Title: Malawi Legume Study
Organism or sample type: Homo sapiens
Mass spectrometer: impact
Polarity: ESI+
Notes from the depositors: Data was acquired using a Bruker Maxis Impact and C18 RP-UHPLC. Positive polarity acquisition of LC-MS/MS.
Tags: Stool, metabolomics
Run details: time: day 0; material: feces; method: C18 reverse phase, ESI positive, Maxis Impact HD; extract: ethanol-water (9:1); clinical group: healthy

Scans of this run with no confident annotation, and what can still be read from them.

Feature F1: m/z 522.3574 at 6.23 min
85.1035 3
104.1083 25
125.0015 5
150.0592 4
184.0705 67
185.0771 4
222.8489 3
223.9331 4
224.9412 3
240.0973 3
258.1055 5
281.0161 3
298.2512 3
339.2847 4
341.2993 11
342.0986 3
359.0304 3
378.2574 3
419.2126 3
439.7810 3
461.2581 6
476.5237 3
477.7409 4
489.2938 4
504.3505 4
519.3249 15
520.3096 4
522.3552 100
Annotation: Ion formula probably C26H53NO7P+. Likely class: Glycerophospholipids.
Annotated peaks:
104.1083: C5H14NO+
240.0973: C8H19NO5P+
339.2847: C21H39O3+
522.3552: C26H53NO7P+ (precursor)

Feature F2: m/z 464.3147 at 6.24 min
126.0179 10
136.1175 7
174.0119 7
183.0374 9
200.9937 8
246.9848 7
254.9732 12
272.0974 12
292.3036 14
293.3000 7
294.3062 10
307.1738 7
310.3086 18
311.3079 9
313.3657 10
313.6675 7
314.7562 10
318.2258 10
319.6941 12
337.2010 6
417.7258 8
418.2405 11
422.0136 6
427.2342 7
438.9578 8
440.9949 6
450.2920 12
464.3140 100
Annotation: Composition C23H47NO6P+; not identified further. A better scan would help confirm this.

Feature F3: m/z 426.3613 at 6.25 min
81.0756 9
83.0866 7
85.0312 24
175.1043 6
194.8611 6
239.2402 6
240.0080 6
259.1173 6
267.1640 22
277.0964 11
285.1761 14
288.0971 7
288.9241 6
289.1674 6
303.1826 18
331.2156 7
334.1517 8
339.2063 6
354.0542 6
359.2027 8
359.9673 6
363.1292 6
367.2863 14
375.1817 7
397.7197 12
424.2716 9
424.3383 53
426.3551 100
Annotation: Composition C25H48NO4+; not identified further. A better scan would help confirm this.

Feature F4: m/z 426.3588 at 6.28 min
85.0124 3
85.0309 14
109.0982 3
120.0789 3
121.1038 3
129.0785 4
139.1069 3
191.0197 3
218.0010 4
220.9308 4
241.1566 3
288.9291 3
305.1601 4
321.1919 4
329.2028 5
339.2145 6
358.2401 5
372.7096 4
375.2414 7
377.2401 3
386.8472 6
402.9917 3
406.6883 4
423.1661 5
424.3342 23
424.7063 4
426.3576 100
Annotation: Composition C25H48NO4+; not identified further. A better scan would help confirm this.

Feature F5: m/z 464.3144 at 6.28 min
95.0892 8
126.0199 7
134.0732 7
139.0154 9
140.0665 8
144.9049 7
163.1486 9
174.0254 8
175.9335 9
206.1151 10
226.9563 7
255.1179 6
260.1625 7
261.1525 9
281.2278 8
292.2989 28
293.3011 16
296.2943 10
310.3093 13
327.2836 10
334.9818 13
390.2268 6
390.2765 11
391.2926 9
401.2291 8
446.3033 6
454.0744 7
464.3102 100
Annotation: A weak lead: LPE O-18:2, C23H46NO6P, [M+H]+. A better scan would help confirm this.
Annotated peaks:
126.0199: C5H4NO3+
139.0154: C3H8O4P+
163.1486: C12H19+
206.1151: C12H16NO2+
281.2278: C21H29+
292.2989: C20H38N+
296.2943: C19H38NO+
310.3093: C20H40NO+
390.2765: C20H41NO4P+
446.3033: C23H45NO5P+
464.3102: C23H47NO6P+ (precursor)

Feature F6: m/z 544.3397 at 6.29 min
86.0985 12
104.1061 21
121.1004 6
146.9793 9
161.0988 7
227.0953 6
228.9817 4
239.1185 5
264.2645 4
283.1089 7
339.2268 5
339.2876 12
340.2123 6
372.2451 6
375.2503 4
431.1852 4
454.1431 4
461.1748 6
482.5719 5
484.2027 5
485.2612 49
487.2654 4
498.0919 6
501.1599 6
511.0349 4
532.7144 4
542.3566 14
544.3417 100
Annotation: Ion formula probably C26H52NNaO7P+. Likely class: Glycerophospholipids.
Annotated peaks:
104.1061: C5H14NO+
121.1004: C9H13+
264.2645: C16H35NNa+
339.2268: C16H36O5P+
485.2612: C23H43NaO7P+
544.3417: C26H52NNaO7P+ (precursor)

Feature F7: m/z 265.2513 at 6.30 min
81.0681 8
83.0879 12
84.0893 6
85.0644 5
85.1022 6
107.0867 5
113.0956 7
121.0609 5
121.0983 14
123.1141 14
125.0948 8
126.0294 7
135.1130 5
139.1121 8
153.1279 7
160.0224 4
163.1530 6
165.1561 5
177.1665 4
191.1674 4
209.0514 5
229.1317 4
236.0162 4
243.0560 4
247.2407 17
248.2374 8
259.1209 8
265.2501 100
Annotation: Ion formula probably C18H33O+.

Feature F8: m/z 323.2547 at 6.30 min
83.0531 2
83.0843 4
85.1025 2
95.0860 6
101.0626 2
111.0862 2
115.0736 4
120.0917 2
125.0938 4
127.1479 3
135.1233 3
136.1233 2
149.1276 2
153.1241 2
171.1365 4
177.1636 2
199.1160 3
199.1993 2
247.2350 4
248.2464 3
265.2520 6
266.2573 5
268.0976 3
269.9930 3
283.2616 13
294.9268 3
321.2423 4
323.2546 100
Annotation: Ion formula probably C20H35O3+. A better scan would help confirm this.
Candidates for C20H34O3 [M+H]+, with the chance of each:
C=CCCC(CC(C)C)C(=O)OC(=O)C(CCC=C)CC(C)C: 6%
2-butylhex-5-enoyl 2-butylhex-5-enoate, C=CCCC(CCCC)C(=O)OC(=O)C(CCC=C)CCCC: 6%
2-ethyloct-7-enoyl 2-ethyloct-7-enoate, C=CCCCCC(CC)C(=O)OC(=O)C(CC)CCCCC=C: 5%
2-propylhept-6-enoyl 2-propylhept-6-enoate, C=CCCCC(CCC)C(=O)OC(=O)C(CCC)CCCC=C: 4%
other: 79%
Annotated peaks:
83.0843: C6H11+
85.1025: C6H13+
95.0860: C7H11+
115.0736: C6H11O2+
125.0938: C8H13O+
127.1479: C9H19+
171.1365: C10H19O2+
177.1636: C13H21+
265.2520: C18H33O+
323.2546: C20H35O3+ (precursor)
